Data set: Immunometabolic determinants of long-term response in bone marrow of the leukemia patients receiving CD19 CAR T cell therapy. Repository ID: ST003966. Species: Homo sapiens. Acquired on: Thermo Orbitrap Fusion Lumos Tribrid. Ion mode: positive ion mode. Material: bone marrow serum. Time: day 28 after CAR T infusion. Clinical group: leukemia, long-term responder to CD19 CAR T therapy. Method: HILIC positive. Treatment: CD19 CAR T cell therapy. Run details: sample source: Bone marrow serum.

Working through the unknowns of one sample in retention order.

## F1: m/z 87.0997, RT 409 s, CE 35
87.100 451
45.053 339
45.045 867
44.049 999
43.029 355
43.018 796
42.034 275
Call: Composition C5H12N+; not identified further. The selected precursor is its M+1 isotope peak. The spectrum may be mixed.

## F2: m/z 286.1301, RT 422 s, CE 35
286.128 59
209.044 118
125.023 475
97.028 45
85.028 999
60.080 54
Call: Fragments with one fitting formula: 85.028 C4H5O2+, 60.080 C3H10N+. No formula scored well. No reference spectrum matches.

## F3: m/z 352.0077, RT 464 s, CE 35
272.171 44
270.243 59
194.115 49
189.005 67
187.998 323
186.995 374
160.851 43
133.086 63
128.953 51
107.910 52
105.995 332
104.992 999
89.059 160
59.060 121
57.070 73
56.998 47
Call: Fragments with one fitting formula: 133.086 C6H13O3+, 89.059 C4H9O2+, 59.060 C2H7N2+, 57.070 C4H9+. No formula scored well. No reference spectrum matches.

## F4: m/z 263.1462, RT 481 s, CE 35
149.096 80
132.076 999 C4H10N3O2+ (C4H9N3O2 lost)
90.055 387 C3H8NO2+ (C5H11N5O2 lost)
88.075 36
Call: [2M+H]+ of C4H9N3O2, probably Creatine, CN(CC(=O)O)C(=N)N. Likely class: Carboxylic acids and derivatives. This ion alone may not settle the call.

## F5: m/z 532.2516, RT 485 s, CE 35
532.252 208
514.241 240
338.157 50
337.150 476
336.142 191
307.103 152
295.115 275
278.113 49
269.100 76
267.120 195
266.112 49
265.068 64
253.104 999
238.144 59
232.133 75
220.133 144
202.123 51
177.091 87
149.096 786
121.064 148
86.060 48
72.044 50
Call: Fragments with one fitting formula: 149.096 C10H13O+, 121.064 C8H9O+, 72.044 C3H6NO+. No formula scored well. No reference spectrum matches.

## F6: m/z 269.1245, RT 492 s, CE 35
241.068 86
184.825 60
159.849 73
156.076 336 C6H10N3O2+ (C5H7NO2 lost)
148.071 72 C4H10N3O3+ (C7H7NO lost)
128.874 68
114.055 71 C5H8NO2+ (C6H9N3O2 lost)
110.071 999 C5H8N3+ (C6H9NO4 lost)
107.085 66 C8H11+ (C3H6N4O4 lost)
104.992 952
103.072 61
83.060 61 C4H7N2+ (C7H10N2O4 lost)
73.963 51
72.044 64 C3H6NO+ (C8H11N3O3 lost)
65.908 55
61.910 51
55.890 56
Call: [M+H]+ of C11H16N4O4; best candidate, uncertain: N-Acetyl-L-carnosine, CC(=O)NCCC(=O)NC(Cc1cnc[nH]1)C(=O)O. The spectrum may be mixed.
Chance of each structure for C11H16N4O4 [M+H]+: N-Acetyl-L-carnosine, CC(=O)NCCC(=O)NC(Cc1cnc[nH]1)C(=O)O (0.55) | something else (0.45)

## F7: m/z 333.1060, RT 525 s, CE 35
333.103 436 precursor
263.192 248
227.200 334
204.063 999 C9H11NNaO3+ (C5H7NO3 lost)
164.929 283
152.032 561 C5H7NNaO3+ (C9H11NO3 lost)
133.902 291
Call: [M+Na]+ of C14H18N2O6; a weak lead is Glutamyltyrosine, NC(CCC(=O)NC(Cc1ccc(O)cc1)C(=O)O)C(=O)O or something close to it.
Chance of each structure for C14H18N2O6 [M+Na]+: Glutamyltyrosine, NC(CCC(=O)NC(Cc1ccc(O)cc1)C(=O)O)C(=O)O (0.50) | alpha-Glutamyl-Tyrosine, NC(CCC(=O)O)C(=O)NC(Cc1ccc(O)cc1)C(=O)O (0.07) | something else (0.43)

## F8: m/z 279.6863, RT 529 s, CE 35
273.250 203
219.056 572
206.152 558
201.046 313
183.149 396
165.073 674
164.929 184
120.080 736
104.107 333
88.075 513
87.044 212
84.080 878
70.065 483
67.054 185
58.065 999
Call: Fragments with one fitting formula: 70.065 C4H8N+, 67.054 C5H7+, 58.065 C3H8N+. No formula scored well. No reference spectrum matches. The spectrum may be mixed.

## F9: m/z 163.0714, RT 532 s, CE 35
105.033 77
60.044 999 C2H6NO+ (C3H5NO3 lost)
45.033 113 C2H5O+ (C3H6N2O3 lost)
42.034 68 C2H4N+ (C3H7NO4 lost)
Call: [M+H]+ of C5H10N2O4; a weak lead is Serylglycine, NC(CO)C(=O)NCC(=O)O or something close to it.
Chance of each structure for C5H10N2O4 [M+H]+: Serylglycine, NC(CO)C(=O)NCC(=O)O (0.70) | something else (0.30)

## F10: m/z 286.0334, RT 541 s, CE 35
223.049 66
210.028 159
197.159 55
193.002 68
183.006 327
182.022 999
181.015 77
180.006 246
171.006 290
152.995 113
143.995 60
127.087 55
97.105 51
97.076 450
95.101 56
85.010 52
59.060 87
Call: Fragments with one fitting formula: 59.060 C2H7N2+. Ranked ion formulas (unconfirmed): C9H9ClN5O4+, score 0.31. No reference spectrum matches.

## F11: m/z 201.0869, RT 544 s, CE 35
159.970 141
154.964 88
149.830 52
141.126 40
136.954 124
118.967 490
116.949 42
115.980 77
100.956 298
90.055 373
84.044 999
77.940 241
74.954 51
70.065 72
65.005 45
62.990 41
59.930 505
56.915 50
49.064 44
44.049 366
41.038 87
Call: Ion formula probably C8H13N2O4+. Much of the strong signal is not assigned to this ion.

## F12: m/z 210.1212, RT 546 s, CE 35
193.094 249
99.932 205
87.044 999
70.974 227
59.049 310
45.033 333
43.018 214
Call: Precursor loses NH3 to 193.094. Fragments with one fitting formula: 87.044 C4H7O2+, 59.049 C3H7O+, 45.033 C2H5O+, 43.018 C2H3O+. No formula scored well. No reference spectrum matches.

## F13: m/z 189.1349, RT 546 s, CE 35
171.058 42
144.121 130
143.118 34
131.089 151
130.086 47 C6H12NO2+ (CH5N3 lost)
116.070 38
101.079 36
87.099 51
86.068 65
85.084 999
84.080 898 C5H10N+ (C2H7N3O2 lost)
74.071 100
73.084 44
72.080 99 C4H10N+ (C3H7N3O2 lost)
70.065 567 C4H8N+ (C3H9N3O2 lost)
68.057 82
67.054 55 C5H7+ (C2H10N4O2 lost)
60.063 40
59.060 155 C2H7N2+ (C5H10N2O2 lost)
57.044 55 C2H5N2+ (C5H12N2O2 lost)
56.049 52 C3H6N+ (C4H11N3O2 lost)
42.034 103 C2H4N+ (C5H13N3O2 lost)
Call: Composition C7H17N4O2+; not identified further. The spectrum may be mixed.

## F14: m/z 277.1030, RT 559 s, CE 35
148.060 240 C5H10NO4+ (C5H7NO3 lost)
130.049 320 C5H8NO3+ (C5H9NO4 lost)
102.055 172 C4H8NO2+ (C6H9NO5 lost)
85.084 50
84.080 104 C5H10N+ (C5H7NO7 lost)
84.044 999 C4H6NO+ (C6H11NO6 lost)
Call: [M+H]+ of C10H16N2O7; a weak lead is Glu-glu, NC(CCC(=O)O)C(=O)NC(CCC(=O)O)C(=O)O or something close to it.
Chance of each structure for C10H16N2O7 [M+H]+: Glu-glu, NC(CCC(=O)O)C(=O)NC(CCC(=O)O)C(=O)O (0.69) | .gamma.-Glutamyl-L-glutamic Acid, NC(CCC(=O)NC(CCC(=O)O)C(=O)O)C(=O)O (0.07) | something else (0.24)

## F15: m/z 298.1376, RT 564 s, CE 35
298.137 352 precursor
239.113 255
193.108 280
177.032 999
169.094 882 C6H14N2NaO2+ (C5H7NO3 lost)
166.097 110 C8H12N3O+ (C3H9NaO4 lost)
152.031 379 C5H7NNaO3+ (C6H14N2O2 lost)
151.084 341 C6H12N2NaO+ (C5H9NO4 lost)
131.045 388 C4H7N2O3+ (C7H14NNaO2 lost)
130.049 845 C5H8NO3+ (C6H13N2NaO2 lost)
122.027 457
113.034 119 C4H5N2O2+ (C7H16NNaO3 lost)
112.039 283 C5H6NO2+ (C6H15N2NaO3 lost)
99.055 131 C4H7N2O+ (C7H14NNaO4 lost)
92.016 189
87.044 126
85.039 606 C3H5N2O+
84.044 238 C4H6NO+
76.021 110
74.023 152 C2H4NO2+
74.006 205
55.018 254 C3H3O+
Call: Composition C11H21N3NaO5+; not identified further. Likely class: Carboxylic acids and derivatives. This ion alone may not settle the call.

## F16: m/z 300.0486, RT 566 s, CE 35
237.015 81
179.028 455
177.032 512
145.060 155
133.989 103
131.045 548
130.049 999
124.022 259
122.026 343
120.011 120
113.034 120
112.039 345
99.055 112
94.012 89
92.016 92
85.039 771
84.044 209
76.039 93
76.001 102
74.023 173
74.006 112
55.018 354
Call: Fragments with one fitting formula: 145.060 C5H9N2O3+, 130.049 C5H8NO3+, 113.034 C4H5N2O2+, 112.039 C5H6NO2+, 99.055 C4H7N2O+, 85.039 C3H5N2O+, 84.044 C4H6NO+, 76.039 C2H6NO2+, 74.023 C2H4NO2+, 55.018 C3H3O+. No formula scored well. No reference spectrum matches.

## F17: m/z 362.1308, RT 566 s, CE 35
355.338 201
314.149 194
314.052 180
289.890 186
282.941 168
261.102 488
230.076 237 C8H12N3O5+ (C4H8N2O3 lost)
216.093 184
202.082 237 C7H12N3O4+ (C5H8N2O4 lost)
195.040 182 C8H7N2O4+ (C4H13N3O4 lost)
185.056 216 C7H9N2O4+ (C5H11N3O4 lost)
167.045 238 C7H7N2O3+ (C5H13N3O5 lost)
143.044 234 C5H7N2O3+
133.060 540 C4H9N2O3+
126.044 218
110.975 289
98.023 331 C4H4NO2+
88.039 999 C3H6NO2+
87.055 780 C3H7N2O+
84.080 171 C5H10N+
70.029 265 C3H4NO+
51.010 212 C3HN+•
Call: Ion formula probably C12H20N5O8+.
Chance of each structure for C12H19N5O8 [M+H]+: Asn-Asp-Asn, NC(=O)CC(N)C(=O)NC(CC(=O)O)C(=O)NC(CC(N)=O)C(=O)O (0.13) | Asp-Asn-Asn, NC(=O)CC(NC(=O)C(CC(N)=O)NC(=O)C(N)CC(=O)O)C(=O)O (0.10) | something else (0.77)

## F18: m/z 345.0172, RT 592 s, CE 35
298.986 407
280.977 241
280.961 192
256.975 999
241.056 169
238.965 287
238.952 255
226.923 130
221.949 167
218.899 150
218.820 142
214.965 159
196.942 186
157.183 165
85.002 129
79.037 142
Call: Reads as inorganic or metal-containing ion.

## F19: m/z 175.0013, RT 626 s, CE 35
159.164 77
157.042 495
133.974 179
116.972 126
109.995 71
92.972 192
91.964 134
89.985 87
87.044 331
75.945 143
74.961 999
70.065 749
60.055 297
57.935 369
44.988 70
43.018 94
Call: No formula scored well. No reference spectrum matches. The spectrum may be mixed.

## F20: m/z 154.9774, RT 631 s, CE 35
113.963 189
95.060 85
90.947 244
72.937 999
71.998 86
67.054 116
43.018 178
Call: Reads as inorganic or metal-containing ion.

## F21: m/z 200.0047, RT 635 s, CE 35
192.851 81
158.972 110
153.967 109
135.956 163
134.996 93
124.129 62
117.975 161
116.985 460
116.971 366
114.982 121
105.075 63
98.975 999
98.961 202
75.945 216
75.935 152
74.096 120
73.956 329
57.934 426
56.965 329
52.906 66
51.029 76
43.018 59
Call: Reads as inorganic or metal-containing ion. The spectrum may be mixed.

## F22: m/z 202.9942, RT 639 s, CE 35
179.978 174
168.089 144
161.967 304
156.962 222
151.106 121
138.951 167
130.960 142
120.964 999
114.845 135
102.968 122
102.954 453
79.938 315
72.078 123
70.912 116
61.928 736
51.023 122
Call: Reads as inorganic or metal-containing ion.
